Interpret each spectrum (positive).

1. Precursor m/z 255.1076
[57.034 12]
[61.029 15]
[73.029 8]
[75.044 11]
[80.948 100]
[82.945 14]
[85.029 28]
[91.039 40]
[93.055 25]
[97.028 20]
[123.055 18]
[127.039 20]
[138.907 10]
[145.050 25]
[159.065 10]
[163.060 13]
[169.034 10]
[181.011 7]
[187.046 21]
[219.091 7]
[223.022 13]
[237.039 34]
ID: C9H19O8+; most likely C9H18O8 as [M+H]+. No structure assigned. Retention time: 365 s.
Peaks:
57.034 C3H5O+
61.029 C2H5O2+
73.029 C3H5O2+
75.044 C3H7O2+
85.029 C4H5O2+
91.039 C3H7O3+
93.055 C3H9O3+
97.028 C5H5O2+
127.039 C6H7O3+
145.050 C6H9O4+
159.065 C7H11O4+ loss of C2H8O4
163.060 C6H11O5+ loss of C3H8O3
169.034 C4H9O7+ loss of C5H10O
187.046 C4H11O8+ loss of C5H8
Candidates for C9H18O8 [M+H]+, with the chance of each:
OCC(O)COC1OC(CO)C(O)C(O)C1O, p=0.33
2-(alpha-galactosyl)glycerol, OCC(CO)OC1OC(CO)C(O)C(O)C1O, p=0.32
OCC(CO)OC1(O)COC(CO)C(O)C1O, p=0.03
other, p=0.32

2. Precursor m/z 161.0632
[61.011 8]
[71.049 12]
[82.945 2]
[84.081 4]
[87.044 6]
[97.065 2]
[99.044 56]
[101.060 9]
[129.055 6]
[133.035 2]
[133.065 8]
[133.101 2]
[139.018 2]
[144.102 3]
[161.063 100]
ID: Ion formula probably C7H13O2S+. The call may need more than this one scan. Retention time: 376 s.
Peaks:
61.011 C2H5S+
71.049 C4H7O+ loss of C3H6OS
87.044 C4H7O2+ loss of C3H6S
99.044 C5H7O2+ loss of C2H6S
101.060 C5H9O2+ loss of C2H4S
161.063 C7H13O2S+ precursor

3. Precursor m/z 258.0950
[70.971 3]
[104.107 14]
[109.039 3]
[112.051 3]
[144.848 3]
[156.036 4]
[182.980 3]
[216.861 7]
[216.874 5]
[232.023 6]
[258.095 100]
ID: Ion formula C9H17NNaO6+; adduct and structure open. This ion alone may not settle the call. Retention time: 366 s.

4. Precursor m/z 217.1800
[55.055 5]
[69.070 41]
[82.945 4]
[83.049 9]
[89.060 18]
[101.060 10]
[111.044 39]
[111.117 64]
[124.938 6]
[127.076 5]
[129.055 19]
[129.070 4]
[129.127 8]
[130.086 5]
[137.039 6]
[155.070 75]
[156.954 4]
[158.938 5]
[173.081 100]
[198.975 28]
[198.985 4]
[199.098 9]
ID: C12H25O3+; most likely C12H24O3 as [M+H]+. No structure assigned. Retention time: 372 s.

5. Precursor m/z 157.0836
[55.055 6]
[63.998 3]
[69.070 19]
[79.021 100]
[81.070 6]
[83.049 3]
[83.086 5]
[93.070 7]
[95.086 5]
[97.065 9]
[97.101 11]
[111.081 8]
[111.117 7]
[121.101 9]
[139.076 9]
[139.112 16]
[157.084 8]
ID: C6H14NaO3+; most likely C6H14O3 as [M+Na]+. No structure assigned. Much of the strong signal is not assigned to this ion. Retention time: 372 s.

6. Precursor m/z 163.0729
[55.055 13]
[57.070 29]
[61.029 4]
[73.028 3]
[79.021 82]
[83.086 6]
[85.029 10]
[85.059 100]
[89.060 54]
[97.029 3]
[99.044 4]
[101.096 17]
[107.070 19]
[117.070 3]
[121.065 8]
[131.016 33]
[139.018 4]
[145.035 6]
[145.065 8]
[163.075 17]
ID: C10H11O2+; most likely C10H10O2 as [M+H]+. No structure assigned. Much of the strong signal is not assigned to this ion. Retention time: 376 s.

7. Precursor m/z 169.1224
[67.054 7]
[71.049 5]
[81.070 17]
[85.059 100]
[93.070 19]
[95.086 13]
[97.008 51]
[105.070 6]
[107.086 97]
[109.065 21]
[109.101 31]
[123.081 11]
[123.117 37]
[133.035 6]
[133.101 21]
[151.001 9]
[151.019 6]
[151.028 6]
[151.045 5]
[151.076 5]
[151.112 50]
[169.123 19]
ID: C10H17O2+; most likely C10H16O2 as [M+H]+. No structure assigned. Retention time: 374 s.
Peaks:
67.054 C5H7+
71.049 C4H7O+ loss of C6H10O
81.070 C6H9+ loss of C4H8O2
93.070 C7H9+ loss of C3H8O2
95.086 C7H11+ loss of C3H6O2
105.070 C8H9+ loss of C2H8O2
107.086 C8H11+ loss of C2H6O2
109.065 C7H9O+ loss of C3H8O
109.101 C8H13+ loss of C2H4O2
123.081 C8H11O+ loss of C2H6O
123.117 C9H15+ loss of CH2O2
133.101 C10H13+ loss of 2 H2O
151.112 C10H15O+ loss of H2O
169.123 C10H17O2+ precursor

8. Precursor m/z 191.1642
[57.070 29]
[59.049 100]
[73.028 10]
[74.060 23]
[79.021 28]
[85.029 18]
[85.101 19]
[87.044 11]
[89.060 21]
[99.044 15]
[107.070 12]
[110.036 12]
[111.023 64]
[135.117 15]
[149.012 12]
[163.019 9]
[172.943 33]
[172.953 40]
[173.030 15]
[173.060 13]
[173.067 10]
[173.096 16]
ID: C10H23O3+; most likely C10H22O3 as [M+H]+. No structure assigned. Retention time: 370 s.

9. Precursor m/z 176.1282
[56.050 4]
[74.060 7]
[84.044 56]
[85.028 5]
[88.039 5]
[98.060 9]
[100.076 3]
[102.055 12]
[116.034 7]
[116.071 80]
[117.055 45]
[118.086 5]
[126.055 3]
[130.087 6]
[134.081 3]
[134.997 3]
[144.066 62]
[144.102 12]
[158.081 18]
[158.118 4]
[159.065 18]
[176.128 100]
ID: C8H18NO3+; most likely C8H17NO3 as [M+H]+. No structure assigned. Retention time: 367 s.
Peaks:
56.050 C3H6N+
74.060 C3H8NO+
84.044 C4H6NO+ loss of C4H12O2
85.028 C4H5O2+ loss of C4H13NO
88.039 C3H6NO2+ loss of C5H12O
98.060 C5H8NO+ loss of C3H10O2
100.076 C5H10NO+ loss of C3H8O2
102.055 C4H8NO2+ loss of C4H10O
116.071 C5H10NO2+ loss of C3H8O
117.055 C5H9O3+ loss of C3H9N
118.086 C5H12NO2+ loss of C3H6O
130.087 C6H12NO2+ loss of C2H6O
144.102 C7H14NO2+ loss of CH4O
158.118 C8H16NO2+ loss of H2O
176.128 C8H18NO3+ precursor

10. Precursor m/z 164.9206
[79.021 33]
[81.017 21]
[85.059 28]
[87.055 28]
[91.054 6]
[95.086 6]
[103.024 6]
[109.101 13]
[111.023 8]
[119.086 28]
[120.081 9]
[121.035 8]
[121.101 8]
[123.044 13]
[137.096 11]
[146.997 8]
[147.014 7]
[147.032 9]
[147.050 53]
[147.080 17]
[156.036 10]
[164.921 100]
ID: No annotation. Retention time: 365 s.

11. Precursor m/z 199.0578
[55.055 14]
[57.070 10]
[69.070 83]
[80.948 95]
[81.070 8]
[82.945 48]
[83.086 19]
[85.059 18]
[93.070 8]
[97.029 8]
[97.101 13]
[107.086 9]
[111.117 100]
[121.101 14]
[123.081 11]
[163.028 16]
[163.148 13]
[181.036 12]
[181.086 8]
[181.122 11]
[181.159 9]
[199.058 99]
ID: Ion formula probably C7H12NaO5+. Much of the strong signal is not assigned to this ion. Retention time: 367 s.

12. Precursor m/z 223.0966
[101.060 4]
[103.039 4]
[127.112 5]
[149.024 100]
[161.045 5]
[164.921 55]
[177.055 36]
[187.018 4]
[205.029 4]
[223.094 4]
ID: [M+H]+ of C12H14O4, probably Diethyl phthalate, CCOC(=O)c1ccccc1C(=O)OCC. Retention time: 370 s.
Peaks:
103.039 C4H7O3+
149.024 C8H5O3+ loss of C4H10O
177.055 C10H9O3+ loss of C2H6O
223.094 C12H15O4+ precursor
Candidates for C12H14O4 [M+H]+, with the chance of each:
Diethyl phthalate, CCOC(=O)c1ccccc1C(=O)OCC, p=0.77
other, p=0.23

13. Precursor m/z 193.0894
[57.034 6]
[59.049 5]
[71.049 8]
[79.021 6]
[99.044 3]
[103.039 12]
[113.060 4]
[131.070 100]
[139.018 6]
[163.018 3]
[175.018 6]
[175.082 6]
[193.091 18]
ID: Ion formula probably C8H17O3S+. Retention time: 373 s.
Peaks:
57.034 C3H5O+
59.049 C3H7O+
71.049 C4H7O+
79.021 C2H7OS+
103.039 C4H7O3+ loss of C4H10S
113.060 C6H9O2+ loss of C2H8OS
131.070 C6H11O3+ loss of C2H6S
193.091 C8H17O3S+ precursor

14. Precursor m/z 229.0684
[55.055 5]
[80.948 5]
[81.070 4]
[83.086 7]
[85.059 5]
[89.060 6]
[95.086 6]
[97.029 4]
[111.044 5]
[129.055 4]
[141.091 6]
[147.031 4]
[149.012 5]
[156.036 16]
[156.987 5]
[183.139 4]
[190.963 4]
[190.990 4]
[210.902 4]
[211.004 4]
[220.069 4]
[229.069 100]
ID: Ion formula probably C8H14NaO6+. A better scan would help confirm this. Retention time: 372 s.

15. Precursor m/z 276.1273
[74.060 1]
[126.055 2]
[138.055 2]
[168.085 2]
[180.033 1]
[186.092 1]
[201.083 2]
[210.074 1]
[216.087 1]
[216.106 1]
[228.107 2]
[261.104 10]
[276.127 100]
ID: Mass differences fit C2H4O2 to 216.106. Fragments with one fitting formula: 126.055 C6H8NO2+, 74.060 C3H8NO+. Retention time: 375 s.

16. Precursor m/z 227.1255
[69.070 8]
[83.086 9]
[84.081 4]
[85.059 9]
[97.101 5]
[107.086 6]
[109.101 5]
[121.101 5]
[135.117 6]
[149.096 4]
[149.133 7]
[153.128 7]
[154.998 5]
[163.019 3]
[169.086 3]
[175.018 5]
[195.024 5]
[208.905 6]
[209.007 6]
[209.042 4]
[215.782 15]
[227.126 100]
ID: Fragments with one fitting formula: 169.086 C9H13O3+, 97.101 C7H13+, 84.081 C5H10N+, 83.086 C6H11+, 69.070 C5H9+. Commonly read as 84.081 (lysine or pipecolate immonium), though other structures fit. Retention time: 374 s.

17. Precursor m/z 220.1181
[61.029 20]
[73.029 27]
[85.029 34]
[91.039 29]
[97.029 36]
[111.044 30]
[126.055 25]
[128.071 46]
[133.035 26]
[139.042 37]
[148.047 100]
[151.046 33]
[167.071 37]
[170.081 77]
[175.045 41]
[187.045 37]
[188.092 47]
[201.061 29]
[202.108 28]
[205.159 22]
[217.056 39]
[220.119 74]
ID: C9H18NO5+; most likely C9H17NO5 as [M+H]+. No structure assigned. Likely class: Organooxygen compounds. Retention time: 375 s.
Peaks:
61.029 C2H5O2+
73.029 C3H5O2+
85.029 C4H5O2+
91.039 C3H7O3+
97.029 C5H5O2+
111.044 C6H7O2+
126.055 C6H8NO2+ loss of C3H10O3
128.071 C6H10NO2+ loss of C3H8O3
167.071 C9H11O3+ loss of 2 H2O + NH3
170.081 C8H12NO3+ loss of CH6O2
188.092 C8H14NO4+ loss of CH4O
202.108 C9H16NO4+ loss of H2O
220.119 C9H18NO5+ precursor

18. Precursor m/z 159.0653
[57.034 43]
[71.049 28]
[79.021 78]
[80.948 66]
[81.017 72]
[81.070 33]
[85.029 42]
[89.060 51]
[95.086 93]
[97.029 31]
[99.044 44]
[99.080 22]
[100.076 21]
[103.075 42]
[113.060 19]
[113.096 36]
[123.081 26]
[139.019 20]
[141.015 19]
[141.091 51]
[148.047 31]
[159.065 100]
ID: C7H11O4+; most likely C7H10O4 as [M+H]+. No structure assigned. Retention time: 376 s.

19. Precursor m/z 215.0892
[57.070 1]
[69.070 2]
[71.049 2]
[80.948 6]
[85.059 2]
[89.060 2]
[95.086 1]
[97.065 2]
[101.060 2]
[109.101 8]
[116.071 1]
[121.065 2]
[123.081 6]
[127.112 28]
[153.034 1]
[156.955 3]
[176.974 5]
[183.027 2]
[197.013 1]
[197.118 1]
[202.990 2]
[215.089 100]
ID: C8H16NaO5+; most likely C8H16O5 as [M+Na]+. No structure assigned. A better scan would help confirm this. Retention time: 371 s.
Peaks:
57.070 C4H9+
69.070 C5H9+
71.049 C4H7O+
89.060 C4H9O2+
95.086 C7H11+
97.065 C6H9O+
101.060 C5H9O2+
121.065 C8H9O+ loss of H7NaO4
123.081 C8H11O+ loss of H5NaO4
215.089 C8H16NaO5+ precursor

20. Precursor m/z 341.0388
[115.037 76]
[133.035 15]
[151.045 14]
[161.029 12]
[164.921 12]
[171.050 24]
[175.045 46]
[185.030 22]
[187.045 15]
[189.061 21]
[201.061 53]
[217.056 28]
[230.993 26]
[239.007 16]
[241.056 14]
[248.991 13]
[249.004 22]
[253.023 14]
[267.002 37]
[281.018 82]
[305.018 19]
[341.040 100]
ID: Mass differences fit 2 H2O to 305.018, C2H4O2 to 281.018. Retention time: 367 s.

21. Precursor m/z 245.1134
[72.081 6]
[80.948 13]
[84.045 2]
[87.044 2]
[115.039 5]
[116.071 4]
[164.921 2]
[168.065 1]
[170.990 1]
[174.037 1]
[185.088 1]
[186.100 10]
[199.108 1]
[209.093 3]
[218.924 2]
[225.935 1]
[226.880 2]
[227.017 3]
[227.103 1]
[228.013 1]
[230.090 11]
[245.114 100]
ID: Ion formula C10H17N2O5+; adduct and structure open. Likely class: Carboxylic acids and derivatives. Retention time: 370 s.
Peaks:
72.081 C4H10N+
84.045 C4H6NO+
87.044 C4H7O2+
115.039 C5H7O3+
116.071 C5H10NO2+
168.065 C8H10NO3+ loss of C2H7NO2
199.108 C9H15N2O3+ loss of CH2O2
209.093 C10H13N2O3+ loss of 2 H2O
227.103 C10H15N2O4+ loss of H2O
230.090 C9H14N2O5+•
245.114 C10H17N2O5+ precursor

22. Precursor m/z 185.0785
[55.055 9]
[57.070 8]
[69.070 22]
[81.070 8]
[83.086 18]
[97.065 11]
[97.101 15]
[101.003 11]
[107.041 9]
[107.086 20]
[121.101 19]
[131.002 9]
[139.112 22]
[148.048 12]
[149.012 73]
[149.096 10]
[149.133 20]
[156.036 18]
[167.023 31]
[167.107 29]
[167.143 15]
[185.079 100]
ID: Ion formula probably C7H14NaO4+. Retention time: 366 s.

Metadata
Source given for the study: environmental samples
Method: laboratory 24
Material: algae extract 45% in marine DOM
Extract: PPL solid-phase extraction
Study: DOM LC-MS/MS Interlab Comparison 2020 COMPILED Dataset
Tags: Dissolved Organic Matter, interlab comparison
